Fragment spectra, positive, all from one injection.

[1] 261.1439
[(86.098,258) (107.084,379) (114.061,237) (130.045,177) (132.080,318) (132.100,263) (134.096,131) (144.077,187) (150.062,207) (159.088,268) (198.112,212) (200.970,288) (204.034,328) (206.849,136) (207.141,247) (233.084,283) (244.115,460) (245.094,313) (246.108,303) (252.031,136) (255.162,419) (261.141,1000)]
Losses from the precursor: C5H7NO3 to 132.100. By mass alone: 86.098 C5H12N+. Often a marker: 86.098 (leucine or isoleucine immonium); isomers are possible. It comes off at 1.8 min.

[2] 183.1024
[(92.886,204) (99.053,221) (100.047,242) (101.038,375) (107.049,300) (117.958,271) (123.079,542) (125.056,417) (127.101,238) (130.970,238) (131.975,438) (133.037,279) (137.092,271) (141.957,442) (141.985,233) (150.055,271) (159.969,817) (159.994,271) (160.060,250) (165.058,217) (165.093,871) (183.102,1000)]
Tentative composition C10H15O3+. Much of the strong signal is not assigned to this ion. It comes off at 2.0 min.

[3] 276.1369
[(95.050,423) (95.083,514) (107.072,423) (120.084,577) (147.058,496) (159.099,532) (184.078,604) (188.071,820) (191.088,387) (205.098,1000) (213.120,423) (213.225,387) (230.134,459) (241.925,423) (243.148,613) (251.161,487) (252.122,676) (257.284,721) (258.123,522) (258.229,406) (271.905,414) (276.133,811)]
By mass alone: 95.050 C6H7O+. It comes off at 2.0 min.

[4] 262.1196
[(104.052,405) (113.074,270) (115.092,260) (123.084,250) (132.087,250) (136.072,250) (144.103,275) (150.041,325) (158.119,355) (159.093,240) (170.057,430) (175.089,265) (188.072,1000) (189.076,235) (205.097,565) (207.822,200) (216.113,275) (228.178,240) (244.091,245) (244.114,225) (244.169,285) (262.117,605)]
Likely Glycyl-tryptophan, NCC(=O)NC(Cc1c[nH]c2ccccc12)C(=O)O or a close isomer (C13H15N3O3, [M+H]+). It comes off at 2.1 min.

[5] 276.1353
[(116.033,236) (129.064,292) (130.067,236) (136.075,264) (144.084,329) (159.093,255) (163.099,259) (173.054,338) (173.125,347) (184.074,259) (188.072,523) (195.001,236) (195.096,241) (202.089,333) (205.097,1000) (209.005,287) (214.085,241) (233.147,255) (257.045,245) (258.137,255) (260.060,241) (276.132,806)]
Tentative composition C14H18N3O3+. It comes off at 2.1 min.

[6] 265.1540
[(110.069,279) (114.093,374) (119.881,153) (120.081,1000)[C8H10N+] (121.083,305) (129.104,395) (143.057,389) (157.111,263) (158.104,189) (203.107,242)[C13H15O2+ loss of CH6N2O] (219.149,163)[C13H19N2O+ loss of CH2O2] (220.157,74) (234.884,126) (239.150,363) (244.079,311) (247.200,205) (265.156,937)[precursor]]
Tentative composition C14H21N2O3+. It comes off at 2.1 min.
Possible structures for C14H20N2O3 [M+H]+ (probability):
Phenylalanylvaline, CC(C)C(NC(=O)C(N)Cc1ccccc1)C(=O)O, p=0.18
not listed, p=0.82

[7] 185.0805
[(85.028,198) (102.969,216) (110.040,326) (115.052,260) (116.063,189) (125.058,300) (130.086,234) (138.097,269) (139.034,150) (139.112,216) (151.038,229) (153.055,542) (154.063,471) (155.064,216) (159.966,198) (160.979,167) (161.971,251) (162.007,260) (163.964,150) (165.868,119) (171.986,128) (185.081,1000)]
Likely formula C9H12O4 ([M+H]+, ion C9H13O4+). Much of the strong signal is not assigned to this ion. It comes off at 2.3 min.

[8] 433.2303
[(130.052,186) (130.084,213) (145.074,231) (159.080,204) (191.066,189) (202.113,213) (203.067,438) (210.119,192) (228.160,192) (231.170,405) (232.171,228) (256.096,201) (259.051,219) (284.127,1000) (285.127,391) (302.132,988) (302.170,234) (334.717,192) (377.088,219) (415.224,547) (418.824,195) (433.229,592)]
No annotation. It comes off at 2.4 min.

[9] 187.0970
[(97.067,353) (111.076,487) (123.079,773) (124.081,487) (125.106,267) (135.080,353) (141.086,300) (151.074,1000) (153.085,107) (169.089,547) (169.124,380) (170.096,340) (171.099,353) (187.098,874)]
Tentative composition C9H15O4+. It comes off at 2.6 min.

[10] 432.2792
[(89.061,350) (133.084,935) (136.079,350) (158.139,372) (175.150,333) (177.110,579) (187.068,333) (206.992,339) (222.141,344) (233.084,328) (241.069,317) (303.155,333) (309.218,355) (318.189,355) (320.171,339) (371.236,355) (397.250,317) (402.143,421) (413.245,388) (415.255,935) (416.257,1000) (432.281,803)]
The ion is C18H42NO10+. A better scan would help confirm this. Much of the strong signal is not assigned to this ion. It comes off at 2.7 min.

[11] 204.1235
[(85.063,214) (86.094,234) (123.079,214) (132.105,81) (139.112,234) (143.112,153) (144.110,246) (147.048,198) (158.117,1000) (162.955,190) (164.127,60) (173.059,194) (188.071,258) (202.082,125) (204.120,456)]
Tentative composition C9H18NO4+. It comes off at 2.8 min.

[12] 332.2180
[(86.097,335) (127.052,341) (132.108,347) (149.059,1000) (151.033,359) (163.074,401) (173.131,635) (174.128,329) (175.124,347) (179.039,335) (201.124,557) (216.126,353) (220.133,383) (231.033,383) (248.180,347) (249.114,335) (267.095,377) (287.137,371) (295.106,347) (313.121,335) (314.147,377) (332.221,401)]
Tentative composition C15H30N3O5+. The call may need more than this one scan. Much of the strong signal is not assigned to this ion. It comes off at 2.8 min.

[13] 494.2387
[(85.032,253) (128.043,216) (129.101,205) (211.079,544)[C7H15O7+] (213.126,384)[C15H17O+] (225.094,253) (237.087,233) (248.079,209) (249.080,205) (251.107,298)[C17H15O2+] (277.120,223) (279.138,1000) (280.139,449) (295.129,243) (297.151,428) (313.142,229)[C19H21O4+] (315.157,835)[C19H23O4+] (317.176,236)[C19H25O4+] (328.228,209)[C21H30NO2+] (442.928,209) (491.321,205) (491.925,260)]
Tentative composition C25H36NO9+. It comes off at 2.8 min.

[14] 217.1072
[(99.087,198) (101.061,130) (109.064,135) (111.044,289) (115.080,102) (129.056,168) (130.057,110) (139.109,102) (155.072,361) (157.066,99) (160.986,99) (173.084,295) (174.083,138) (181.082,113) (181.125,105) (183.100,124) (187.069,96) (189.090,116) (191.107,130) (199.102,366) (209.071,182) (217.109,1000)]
The ion is C10H17O5+. A better scan would help confirm this. It comes off at 2.9 min.

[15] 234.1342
[(101.062,70) (111.045,57) (126.983,59) (127.074,74)[C7H11O2+] (129.055,54)[C6H9O3+] (133.098,60) (143.102,65) (155.070,144)[C8H11O3+ loss of C2H9NO2] (161.117,57)[C8H17O3+ loss of C2H3NO2] (161.155,50) (173.080,335)[C8H13O4+ loss of C2H7NO] (192.103,58) (193.002,72) (199.095,98)[C10H15O4+ loss of H2O + NH3] (217.107,1000)[C10H17O5+ loss of NH3] (217.142,69) (218.110,142) (218.270,40) (232.150,41) (234.133,68)[precursor]]
[M+NH4]+ of C10H16O5; best candidate, uncertain: Lactone G (AA-DEG), O=C1CCCCC(=O)OCCOCCO1. A better scan would help confirm this. It comes off at 2.9 min.
Possible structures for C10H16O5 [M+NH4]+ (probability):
Lactone G (AA-DEG), O=C1CCCCC(=O)OCCOCCO1, p=0.51
6-O-ethenyl 1-O-(2-hydroxyethyl) hexanedioate, C=COC(=O)CCCCC(=O)OCCO, p=0.04
6-(2-ethenoxyethoxy)-6-oxohexanoic acid, C=COCCOC(=O)CCCCC(=O)O, p=0.03
not listed, p=0.42

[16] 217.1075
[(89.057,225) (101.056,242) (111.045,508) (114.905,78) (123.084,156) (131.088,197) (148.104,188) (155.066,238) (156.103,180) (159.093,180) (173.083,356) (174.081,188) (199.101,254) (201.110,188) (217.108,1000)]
The ion is C10H17O5+. A better scan would help confirm this. Much of the strong signal is not assigned to this ion. It comes off at 2.9 min.

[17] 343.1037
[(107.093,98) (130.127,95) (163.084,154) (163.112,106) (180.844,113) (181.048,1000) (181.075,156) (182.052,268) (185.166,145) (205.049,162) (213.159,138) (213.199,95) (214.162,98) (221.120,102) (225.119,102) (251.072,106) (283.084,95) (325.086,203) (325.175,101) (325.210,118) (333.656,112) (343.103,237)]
Tentative composition C15H19O9+. A better scan would help confirm this. Much of the strong signal is not assigned to this ion. It comes off at 3.0 min.

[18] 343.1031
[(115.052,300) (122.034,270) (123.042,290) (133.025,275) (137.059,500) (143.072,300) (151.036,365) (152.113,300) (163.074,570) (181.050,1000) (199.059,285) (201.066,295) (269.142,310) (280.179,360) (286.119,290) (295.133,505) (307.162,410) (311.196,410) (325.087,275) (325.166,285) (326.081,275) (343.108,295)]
Tentative composition C15H19O9+. A better scan would help confirm this. Much of the strong signal is not assigned to this ion. It comes off at 3.0 min.

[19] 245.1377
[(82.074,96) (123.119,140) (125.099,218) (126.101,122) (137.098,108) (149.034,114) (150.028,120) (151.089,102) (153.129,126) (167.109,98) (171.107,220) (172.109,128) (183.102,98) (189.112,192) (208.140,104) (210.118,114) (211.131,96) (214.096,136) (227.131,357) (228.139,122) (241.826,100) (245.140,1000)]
The ion is C12H21O5+. A better scan would help confirm this. It comes off at 3.1 min.

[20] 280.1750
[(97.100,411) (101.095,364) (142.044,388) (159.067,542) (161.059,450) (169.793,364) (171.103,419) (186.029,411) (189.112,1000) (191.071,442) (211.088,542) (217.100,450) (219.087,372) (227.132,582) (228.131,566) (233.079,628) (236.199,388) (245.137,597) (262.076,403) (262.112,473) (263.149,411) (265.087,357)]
Tentative composition C12H26NO6+. A better scan would help confirm this. Much of the strong signal is not assigned to this ion. It comes off at 3.2 min.

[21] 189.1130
[(97.100,228)[C7H13+ loss of C2H4O4] (99.083,187) (100.095,123) (125.095,332)[C8H13O+ loss of CH2O2 + H2O] (125.961,155) (127.077,139) (135.080,142)[C9H11O+ loss of 3 H2O] (135.099,44) (143.106,307)[C8H15O2+ loss of CH2O2] (154.093,114) (159.100,73)[C8H15O3+ loss of CH2O] (161.162,70) (171.000,165) (171.100,418)[C9H15O3+ loss of H2O] (173.177,165) (189.111,1000)[precursor]]
Likely formula C9H16O4 ([M+H]+, ion C9H17O4+). It comes off at 3.3 min.

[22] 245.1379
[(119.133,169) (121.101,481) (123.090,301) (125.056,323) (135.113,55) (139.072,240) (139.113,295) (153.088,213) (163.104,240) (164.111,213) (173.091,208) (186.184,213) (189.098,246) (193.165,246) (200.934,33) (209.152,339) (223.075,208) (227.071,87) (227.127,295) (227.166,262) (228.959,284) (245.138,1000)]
Tentative composition C12H21O5+. A better scan would help confirm this. Much of the strong signal is not assigned to this ion. It comes off at 3.3 min.

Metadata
Organism: Homo sapiens
MS platform: maXis
This injection: clinical group: healthy; method: C18 positive ESI, maXis Q-TOF; treatment: personal products resumed; material: skin swab, Foot; time: week 9
Project: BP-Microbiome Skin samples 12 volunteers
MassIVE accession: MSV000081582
